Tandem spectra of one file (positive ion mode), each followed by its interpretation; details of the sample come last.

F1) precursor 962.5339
peaks = [(81.0700, 39), (135.1171, 54, "C10H15+"), (175.1484, 47, "C13H19+"), (189.1642, 43, "C14H21+"), (195.1384, 62, "C12H19O2+"), (215.1797, 49, "C16H23+"), (229.1952, 40), (243.2107, 41, "C18H27+"), (321.2579, 61, "C24H33+"), (339.2682, 174, "C24H35O+"), (340.2716, 45), (357.2788, 1000, "C24H37O2+"), (358.2821, 248), (392.3159, 109, "C24H42NO3+")]
ID: [2M+NH4]+ of C24H40O7S; probably CC(CCC(=O)O)C1CCC2C3CCC4CC(OS(=O)(=O)O)CCC4(C)C3CC(O)C12C or a near isomer. Likely class: Steroids and steroid derivatives. This ion alone may not settle the call. Confidence 0.77. Retention 259 s.

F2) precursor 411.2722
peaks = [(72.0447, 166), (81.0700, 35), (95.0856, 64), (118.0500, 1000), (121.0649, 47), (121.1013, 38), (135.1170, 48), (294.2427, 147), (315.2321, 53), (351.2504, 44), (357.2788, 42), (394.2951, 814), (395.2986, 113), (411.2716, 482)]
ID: The ion is C21H40NaO6+. This ion alone may not settle the call. Some main peaks are unassigned, so the spectrum may be mixed. Retention 260 s.

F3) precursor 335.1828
peaks = [(67.0546, 102, "C5H7+"), (71.0858, 71, "C5H11+"), (81.0336, 104, "C5H5O+"), (81.0701, 196, "C6H9+"), (93.0700, 73, "C7H9+"), (95.0855, 163, "C7H11+"), (97.0649, 72, "C6H9O+"), (105.0700, 68, "C8H9+"), (109.1013, 78, "C8H13+"), (121.1013, 96, "C9H13+"), (133.1014, 78, "C10H13+"), (135.1171, 80, "C10H15+"), (165.0912, 76, "C10H13O2+"), (335.1829, 1000, "C17H28NaO5+ (precursor)")]
ID: Tentative composition C17H28NaO5+. This ion alone may not settle the call. Confidence 0.83. Retention 262 s.

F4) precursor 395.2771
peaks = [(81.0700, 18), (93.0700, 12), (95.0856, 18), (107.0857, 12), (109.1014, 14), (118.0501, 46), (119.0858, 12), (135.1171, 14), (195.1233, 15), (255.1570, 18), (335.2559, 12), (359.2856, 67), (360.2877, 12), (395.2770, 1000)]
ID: Precursor loses C2H4O2 to 335.2559. Low-mass fragments fit 135.1171 C10H15+, 119.0858 C9H11+, 118.0501 C4H8NO3+, 109.1014 C8H13+, 107.0857 C8H11+, 95.0856 C7H11+, 93.0700 C7H9+, 81.0700 C6H9+. Retention 262 s.

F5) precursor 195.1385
peaks = [(81.0336, 612, "C5H5O+"), (89.0598, 934), (93.0699, 386, "C7H9+"), (94.0651, 539), (95.0857, 529, "C7H11+"), (113.9640, 475), (121.0651, 439, "C8H9O+ (C4H10O lost)"), (131.9511, 485), (135.1170, 638, "C10H15+ (C2H4O2 lost)"), (137.0964, 391, "C9H13O+ (C3H6O lost)"), (149.9617, 604), (150.1280, 1000), (172.9774, 393), (195.1384, 405, "C12H19O2+ (precursor)")]
ID: Tentative composition C12H19O2+. This scan alone may not settle the call. Confidence 0.81. Retention 264 s.
Chance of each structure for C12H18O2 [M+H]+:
C=C(C)C1CC=C(C)C(OC(C)=O)C1 18%
other 82%

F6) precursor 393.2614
peaks = [(81.0701, 62, "C6H9+"), (95.0856, 52, "C7H11+"), (135.1171, 55, "C10H15+"), (147.1171, 43, "C11H15+"), (149.1327, 48, "C11H17+"), (161.1326, 43, "C12H17+"), (175.1484, 50, "C13H19+"), (195.1384, 44, "C12H19O2+"), (215.1796, 46, "C16H23+"), (333.2402, 154, "C19H34NaO3+ (C2H4O2 lost)"), (334.2434, 47), (357.2789, 191), (358.2822, 106), (393.2613, 1000, "C21H38NaO5+ (precursor)")]
ID: Ion C21H38NaO5+, likely [M+Na]+ of C21H38O5; structure open. This scan alone may not settle the call. Confidence 0.91. Retention 265 s.
Chance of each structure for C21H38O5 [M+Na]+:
1,4r-diacetoxy-2r-hydroxy-n-heptadeca-16-ene, C=CCCCCCCCCCCCC(CC(O)COC(C)=O)OC(C)=O 5%
[(2R,4R)-2-acetyloxy-1-hydroxyheptadec-16-en-4-yl] acetate, C=CCCCCCCCCCCCC(CC(CO)OC(C)=O)OC(C)=O 3%
other 92%

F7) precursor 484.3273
peaks = [(67.0546, 70, "C5H7+"), (81.0701, 105, "C6H9+"), (84.0445, 108, "C4H6NO+"), (95.0856, 116, "C7H11+"), (101.0598, 181, "C5H9O2+"), (114.0552, 103, "C5H8NO2+"), (121.1014, 79, "C9H13+"), (130.0503, 61, "C5H8NO3+"), (135.1173, 78, "C10H15+"), (162.1126, 52, "C7H16NO3+"), (190.0713, 50, "C7H12NO5+"), (366.2641, 1000, "C21H36NO4+"), (367.2674, 208), (413.3058, 69)]
ID: Tentative composition C26H46NO7+. Confidence 0.55. Retention 265 s.

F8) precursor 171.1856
peaks = [(69.0702, 70, "C5H9+"), (72.0447, 151), (72.0811, 111, "C4H10N+ (C6H13N lost)"), (83.0857, 92, "C6H11+ (C4H12N2 lost)"), (86.0965, 62, "C5H12N+ (C5H11N lost)"), (88.9527, 157), (89.0710, 191), (100.1121, 1000, "C6H14N+ (C4H9N lost)"), (113.1075, 169, "C6H13N2+ (C4H10 lost)"), (122.0194, 90), (142.1468, 795), (148.9773, 73), (150.0145, 181), (171.1859, 140, "C10H23N2+ (precursor)")]
ID: Ion C10H23N2+, likely [M+H]+ of C10H22N2; structure open. Confidence 0.83. Retention 265 s.

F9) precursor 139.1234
peaks = [(56.9653, 91), (70.0655, 62, "C4H8N+ (C4H7N lost)"), (74.0967, 265, "C4H12N+ (C4H3N lost)"), (96.0808, 31, "C6H10N+ (C2H5N lost)"), (97.0649, 39), (97.0762, 65, "C5H9N2+ (C3H6 lost)"), (98.0964, 97, "C6H12N+ (C2H3N lost)"), (111.0919, 51, "C6H11N2+ (C2H4 lost)"), (111.9685, 46), (113.9640, 63), (116.9721, 69), (121.0400, 28), (121.1016, 27), (139.1234, 1000, "C8H15N2+ (precursor)")]
ID: Tentative composition C8H15N2+. The call may need more than this one scan. Confidence 0.83. Retention 265 s.

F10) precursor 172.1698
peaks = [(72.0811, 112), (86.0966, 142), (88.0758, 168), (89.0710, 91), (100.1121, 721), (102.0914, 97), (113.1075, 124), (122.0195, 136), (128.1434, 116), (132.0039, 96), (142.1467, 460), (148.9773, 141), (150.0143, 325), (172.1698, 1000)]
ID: Ion C10H22NO+, likely [M+H]+ of C10H21NO; structure open. Retention 267 s.

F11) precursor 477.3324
peaks = [(67.0546, 51, "C5H7+"), (81.0700, 55, "C6H9+"), (85.0286, 73, "C4H5O2+"), (95.0855, 59, "C7H11+"), (107.0858, 34), (121.1015, 37), (123.0555, 286, "C6H7N2O+"), (141.0662, 1000, "C6H9N2O2+"), (142.0695, 56), (417.3108, 93, "C25H41N2O3+ (C2H4O2 lost)"), (418.3158, 55), (477.3322, 494, "C27H45N2O5+ (precursor)")]
ID: Tentative composition C27H45N2O5+. Confidence 0.81. Retention 268 s.

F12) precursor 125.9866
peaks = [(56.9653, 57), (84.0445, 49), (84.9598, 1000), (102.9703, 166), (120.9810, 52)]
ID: Probably not a sample metabolite as such: calcium adduct ion, CaC3H4NO2+. Confidence 0.65. Retention 268 s.

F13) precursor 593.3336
peaks = [(124.0759, 114, "C7H10NO+"), (180.1021, 1000, "C10H14NO2+"), (181.1055, 103), (303.1703, 483, "C17H23N2O3+"), (304.1738, 91)]
ID: Tentatively Urobilinogen, CCC1=C(C)C(Cc2[nH]c(Cc3[nH]c(CC4NC(=O)C(C)=C4CC)c(C)c3CCC(=O)O)c(CCC(=O)O)c2C)NC1=O (C33H44N4O6, [M+H]+). Likely class: Tetrapyrroles and derivatives. Confidence 0.65. Retention 269 s.
Chance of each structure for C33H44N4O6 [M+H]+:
Urobilinogen, CCC1=C(C)C(Cc2[nH]c(Cc3[nH]c(CC4NC(=O)C(C)=C4CC)c(C)c3CCC(=O)O)c(CCC(=O)O)c2C)NC1=O 65%
CCC1=C(C)C(Cc2[nH]c(Cc3[nH]c(CC4NC(=O)C(CC)=C4C)c(C)c3CCC(=O)O)c(CCC(=O)O)c2C)NC1=O 6%
other 29%

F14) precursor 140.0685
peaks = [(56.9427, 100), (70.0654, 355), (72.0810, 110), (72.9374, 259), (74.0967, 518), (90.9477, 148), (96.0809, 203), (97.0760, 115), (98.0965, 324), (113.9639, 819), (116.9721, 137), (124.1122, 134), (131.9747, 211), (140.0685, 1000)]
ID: Low-mass fragments fit 72.0810 C4H10N+, 70.0654 C4H8N+. Retention 270 s.

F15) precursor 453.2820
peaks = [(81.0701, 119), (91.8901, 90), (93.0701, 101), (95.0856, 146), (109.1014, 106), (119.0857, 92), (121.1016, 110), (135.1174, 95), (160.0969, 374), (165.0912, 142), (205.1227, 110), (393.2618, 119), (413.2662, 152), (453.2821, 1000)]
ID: Precursor loses C2H4O2 to 393.2618. Low-mass fragments fit 165.0912 C10H13O2+, 160.0969 C7H14NO3+, 135.1174 C10H15+, 121.1016 C9H13+, 119.0857 C9H11+, 109.1014 C8H13+, 95.0856 C7H11+, 93.0701 C7H9+, 81.0701 C6H9+. Retention 270 s.

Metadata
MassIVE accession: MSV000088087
